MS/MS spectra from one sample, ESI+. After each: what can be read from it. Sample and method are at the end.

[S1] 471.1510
#1 125.0950[23] [C8H13O+]
#2 127.0380[6] [C6H7O3+]
#3 132.9942[5] [C4H5O3S+]
#4 171.1001[27] [C9H15O3+]
#5 189.1105[81] [C9H17O4+]
#6 190.9991[11] [C6H7O5S+]
#7 227.1257[18] [C12H19O4+]
#8 245.1362[28] [C12H21O5+]
#9 453.1397[9] [C18H29O11S+]
#10 471.1493[100] [C18H31O12S+ (precursor)]
ID: Tentatively the lipid SQMG 9:1;O2 (C18H32O13S, [M+H-H2O]+). Observed at 3.2 min.

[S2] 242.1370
#1 122.0953[100] [C8H12N+]
#2 126.0539[4]
#3 140.0692[2]
#4 150.0899[17] [C9H12NO+]
#5 168.1005[6] [C9H14NO2+]
#6 182.1158[98] [C10H16NO2+]
#7 184.1315[2]
#8 200.9678[3]
#9 210.1106[3]
#10 242.1365[56] [C12H20NO4+ (precursor)]
ID: [M+H]+ of C12H19NO4; best candidate, uncertain: C=C(C)C1CNC(C(=O)OC)C1CC(=O)OC. Class: Carboxylic acids and derivatives. Observed at 2.9 min.
Ranked candidates for C12H19NO4 [M+H]+: C=C(C)C1CNC(C(=O)OC)C1CC(=O)OC: 61% | not listed: 39%

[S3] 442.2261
#1 125.0950[5] [C8H13O+]
#2 153.0897[1]
#3 171.1001[7] [C9H15O3+]
#4 189.1104[20] [C9H17O4+]
#5 227.1257[66] [C12H19O4+]
#6 245.1361[100] [C12H21O5+]
#7 263.1468[2]
#8 407.1880[1]
ID: Tentatively the lipid MGMG 9:1;O2 (C18H32O11, [M+NH4]+). Observed at 3.7 min.

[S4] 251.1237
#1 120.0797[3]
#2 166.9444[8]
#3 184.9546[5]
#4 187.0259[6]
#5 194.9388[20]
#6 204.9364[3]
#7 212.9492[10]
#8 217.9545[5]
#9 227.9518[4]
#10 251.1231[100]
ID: Low-mass fragments fit 120.0797 C8H10N+. Commonly read as 120.0797 (phenylalanine immonium), though other structures fit. Observed at 2.9 min.

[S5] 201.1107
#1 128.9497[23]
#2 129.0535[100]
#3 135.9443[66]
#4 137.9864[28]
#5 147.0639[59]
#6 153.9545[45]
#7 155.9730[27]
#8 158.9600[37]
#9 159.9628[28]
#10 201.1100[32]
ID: Likely formula C10H16O4 ([M+H]+, ion C10H17O4+). Some main peaks are unassigned, so the spectrum may be mixed. Observed at 3.1 min.

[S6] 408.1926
#1 127.0311[3]
#2 136.0604[3]
#3 167.0874[12] [C10H15S+]
#4 266.1110[3]
#5 299.3452[3]
#6 305.1289[74] [C16H21N2O2S+]
#7 321.1235[11] [C16H21N2O3S+]
#8 349.1182[3]
#9 364.2021[100] [C19H30N3O2S+]
#10 408.1910[37] [C20H30N3O4S+ (precursor)]
ID: Best ion formula, uncertain: C20H30N3O4S+. Observed at 3.3 min.

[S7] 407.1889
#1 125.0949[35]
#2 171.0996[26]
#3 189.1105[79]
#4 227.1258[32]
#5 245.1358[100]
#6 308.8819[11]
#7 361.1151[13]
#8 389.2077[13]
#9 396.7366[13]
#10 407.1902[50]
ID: Candidate ion formulas, none certain: C18H31O10+ (score 0.61, explains 51%). If right, neutral C18H30O10, [M+H]+. If C18H31O10+: assigned ions: 245.1358 C12H21O5+, 227.1258 C12H19O4+, 189.1105 C9H17O4+, 171.0996 C9H15O3+, 125.0949 C8H13O+. Precursor loses C6H10O5 to 245.1358, C6H12O6 to 227.1258. Observed at 3.7 min.

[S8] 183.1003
#1 121.1002[24] [C9H13+]
#2 123.0794[11] [C8H11O+]
#3 131.9731[31]
#4 137.0949[15] [C9H13O+]
#5 141.9574[15]
#6 147.0791[11] [C10H11O+]
#7 154.9888[23]
#8 159.9678[10]
#9 165.0895[21] [C10H13O2+]
#10 183.0999[100] [C10H15O3+ (precursor)]
ID: The ion is C10H15O3+. Observed at 3.2 min.

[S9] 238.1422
#1 138.0901[55] [C8H12NO+]
#2 147.0292[6]
#3 148.0315[7]
#4 148.0383[7]
#5 164.1053[9] [C10H14NO+]
#6 182.0794[12] [C9H12NO3+]
#7 218.0786[30]
#8 220.0948[16]
#9 220.1312[12] [C13H18NO2+]
#10 238.1415[100] [C13H20NO3+ (precursor)]
ID: Likely formula C13H19NO3 ([M+H]+, ion C13H20NO3+). Observed at 3.1 min.

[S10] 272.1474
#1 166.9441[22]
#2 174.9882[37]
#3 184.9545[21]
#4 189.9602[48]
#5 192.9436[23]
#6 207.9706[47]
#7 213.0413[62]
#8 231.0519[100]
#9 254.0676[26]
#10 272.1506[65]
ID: Not annotated. Observed at 3.6 min.

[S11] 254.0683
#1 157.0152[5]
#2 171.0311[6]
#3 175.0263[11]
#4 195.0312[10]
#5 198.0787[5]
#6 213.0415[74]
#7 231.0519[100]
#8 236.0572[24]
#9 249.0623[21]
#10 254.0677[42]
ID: Reads as metal adduct ion. Observed at 3.6 min.

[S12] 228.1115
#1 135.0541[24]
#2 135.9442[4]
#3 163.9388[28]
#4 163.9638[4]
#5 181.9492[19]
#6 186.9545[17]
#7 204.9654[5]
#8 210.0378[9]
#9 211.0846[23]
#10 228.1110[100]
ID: Precursor loses NH3 to 211.0846. Observed at 3.0 min.

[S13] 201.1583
#1 129.0535[15]
#2 135.9442[7]
#3 147.0639[8]
#4 153.9544[5]
#5 154.1085[4]
#6 155.9732[4]
#7 156.1368[12] [C9H18NO+]
#8 158.9599[5]
#9 169.1320[33] [C9H17N2O+]
#10 201.1578[100] [C10H21N2O2+ (precursor)]
ID: Likely formula C10H20N2O2 ([M+H]+, ion C10H21N2O2+). Observed at 3.0 min.

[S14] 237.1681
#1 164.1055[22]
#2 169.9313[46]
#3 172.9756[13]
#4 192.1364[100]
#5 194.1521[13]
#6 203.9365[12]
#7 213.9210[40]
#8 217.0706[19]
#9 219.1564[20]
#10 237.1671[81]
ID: Precursor loses H2O to 219.1564. Low-mass fragments fit 164.1055 C10H14NO+. Observed at 3.4 min.

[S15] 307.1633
#1 199.0623[18]
#2 217.0728[8]
#3 225.0414[11]
#4 229.1315[18] [C14H17N2O+]
#5 243.0517[43]
#6 261.0622[9]
#7 266.0678[11]
#8 275.1366[59] [C15H19N2O3+]
#9 289.1521[100] [C16H21N2O3+]
#10 307.1628[63] [C16H23N2O4+ (precursor)]
ID: Likely formula C16H22N2O4 ([M+H]+, ion C16H23N2O4+). Observed at 3.3 min.

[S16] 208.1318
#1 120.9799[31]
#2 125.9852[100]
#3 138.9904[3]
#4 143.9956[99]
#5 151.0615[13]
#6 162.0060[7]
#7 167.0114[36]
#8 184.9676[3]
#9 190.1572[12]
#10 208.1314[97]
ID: Best ion formula, uncertain: C12H18NO2+. The call may need more than this one scan. Some main peaks are unassigned, so the spectrum may be mixed. Observed at 3.1 min.

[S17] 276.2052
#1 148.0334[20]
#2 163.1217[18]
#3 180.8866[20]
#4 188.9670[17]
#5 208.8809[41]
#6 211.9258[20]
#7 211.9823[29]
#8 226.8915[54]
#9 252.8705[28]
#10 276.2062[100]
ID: Low-mass fragments fit 163.1217 C10H15N2+. Observed at 2.9 min.

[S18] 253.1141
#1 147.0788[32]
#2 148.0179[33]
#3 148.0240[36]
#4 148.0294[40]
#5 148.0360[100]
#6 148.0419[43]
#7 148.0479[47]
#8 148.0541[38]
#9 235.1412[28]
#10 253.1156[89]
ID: No confident match or formula. Observed at 3.0 min.

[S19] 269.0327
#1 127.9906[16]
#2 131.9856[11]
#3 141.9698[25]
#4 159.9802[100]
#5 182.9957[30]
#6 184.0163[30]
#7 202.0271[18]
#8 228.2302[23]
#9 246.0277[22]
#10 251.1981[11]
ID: Likely iron adduct ion: FeC10H15NO4+. Observed at 3.7 min.

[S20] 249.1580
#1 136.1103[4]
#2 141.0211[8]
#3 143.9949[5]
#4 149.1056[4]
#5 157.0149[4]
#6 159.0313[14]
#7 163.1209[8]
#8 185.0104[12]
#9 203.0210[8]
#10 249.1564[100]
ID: Best ion formula, uncertain: C14H21N2O2+. This ion alone may not settle the call. Observed at 2.9 min.

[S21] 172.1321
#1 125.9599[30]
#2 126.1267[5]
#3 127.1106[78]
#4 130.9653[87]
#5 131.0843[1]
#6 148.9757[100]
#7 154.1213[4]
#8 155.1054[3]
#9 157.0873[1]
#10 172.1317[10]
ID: The ion is C9H18NO2+. Some main peaks are unassigned, so the spectrum may be mixed. Observed at 3.1 min.

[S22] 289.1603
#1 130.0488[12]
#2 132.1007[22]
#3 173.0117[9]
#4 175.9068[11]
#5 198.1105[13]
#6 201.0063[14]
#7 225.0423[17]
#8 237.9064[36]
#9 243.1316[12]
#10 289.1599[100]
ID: Low-mass fragments fit 132.1007 C6H14NO2+. Observed at 3.1 min.

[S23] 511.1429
#1 211.0919[1]
#2 230.9912[1]
#3 267.1177[6]
#4 285.1283[100] [C12H22NaO6+]
#5 341.0488[2]
#6 413.1744[4] [C18H30NaO9+]
#7 493.1311[17] [C18H30NaO12S+]
#8 511.1419[19] [C18H32NaO13S+ (precursor)]
ID: Tentatively the lipid SQMG 9:1;O2 (C18H32O13S, [M+Na]+). This ion alone may not settle the call. Observed at 3.2 min.

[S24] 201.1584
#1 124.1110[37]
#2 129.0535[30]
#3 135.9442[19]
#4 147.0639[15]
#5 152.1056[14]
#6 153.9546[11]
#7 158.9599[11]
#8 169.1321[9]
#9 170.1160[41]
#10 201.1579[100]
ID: Likely formula C10H20N2O2 ([M+H]+, ion C10H21N2O2+). Observed at 3.4 min.

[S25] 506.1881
#1 125.0951[5] [C8H13O+]
#2 148.0363[2]
#3 171.1001[8] [C9H15O3+]
#4 189.1105[18] [C9H17O4+]
#5 190.9996[2]
#6 227.1257[73] [C12H19O4+]
#7 245.1361[100] [C12H21O5+]
#8 263.1469[2]
#9 453.1391[2]
#10 471.1493[18] [C18H31O12S+]
ID: Tentatively the lipid SQMG 9:1;O2 (C18H32O13S, [M+NH4]+). Observed at 3.2 min.

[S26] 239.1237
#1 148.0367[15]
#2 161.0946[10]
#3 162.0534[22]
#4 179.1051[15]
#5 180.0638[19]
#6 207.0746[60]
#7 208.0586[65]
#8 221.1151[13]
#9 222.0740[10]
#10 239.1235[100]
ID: Best ion formula, uncertain: C11H20NaO4+. The call may need more than this one scan. Some main peaks are unassigned, so the spectrum may be mixed. Observed at 3.5 min.

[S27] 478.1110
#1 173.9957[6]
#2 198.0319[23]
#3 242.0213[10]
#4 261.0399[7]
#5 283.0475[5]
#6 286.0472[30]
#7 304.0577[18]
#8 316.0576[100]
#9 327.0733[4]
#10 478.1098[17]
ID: Likely iron adduct ion: FeC18H30O11+. Observed at 3.7 min.

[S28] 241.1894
#1 121.1001[4] [C9H13+]
#2 123.0794[9] [C8H11O+]
#3 140.0694[81] [C7H10NO2+]
#4 141.0899[8] [C8H13O2+]
#5 181.1209[4] [C11H17O2+]
#6 198.1007[5]
#7 200.1989[20]
#8 214.0956[34]
#9 223.1783[13] [C13H23N2O+]
#10 241.1888[100] [C13H25N2O2+ (precursor)]
ID: Best ion formula, uncertain: C13H25N2O2+. Observed at 3.5 min.

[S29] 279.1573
#1 148.0323[3]
#2 149.0220[100] [C8H5O3+]
#3 215.0571[6]
#4 215.0745[8]
#5 219.0549[4]
#6 233.0673[3]
#7 233.0847[3]
#8 238.0732[2]
#9 238.0894[3]
#10 261.1668[3]
ID: Likely formula C16H22O4 ([M+H]+, ion C16H23O4+). Class: Benzene and substituted derivatives. Observed at 3.6 min.
Ranked candidates for C16H22O4 [M+H]+: Dibutyl phthalate, CCCCOC(=O)c1ccccc1C(=O)OCCCC: 4% | Octyl hydrogen phthalate, CCCCCCCCOC(=O)c1ccccc1C(=O)O: 4% | Diisobutyl phthalate, CC(C)COC(=O)c1ccccc1C(=O)OCC(C)C: 4% | not listed: 88%

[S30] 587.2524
#1 125.0949[4]
#2 145.0477[2]
#3 171.0999[5] [C9H15O3+]
#4 189.1101[14] [C9H17O4+]
#5 227.1257[62] [C12H19O4+]
#6 245.1360[100] [C12H21O5+]
#7 263.1461[3]
#8 322.3839[2]
#9 407.1880[2]
#10 409.2429[2]
ID: Best ion formula, uncertain: C24H43O16+. This ion alone may not settle the call. Observed at 3.3 min.

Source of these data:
Listed for the study as a whole: Synechococcus, environmental samples
Mass spectrometer: Orbitrap Fusion
Preparation in this study: Solid-phase extraction (PPL) of marine DOM; LC-MS/MS in positive mode on an Orbitrap Fusion.
Material: algal extract
Method: positive mode MS2, Orbitrap Fusion
Title: DOM Interlab-LCMS 2021 - lab20
Accession: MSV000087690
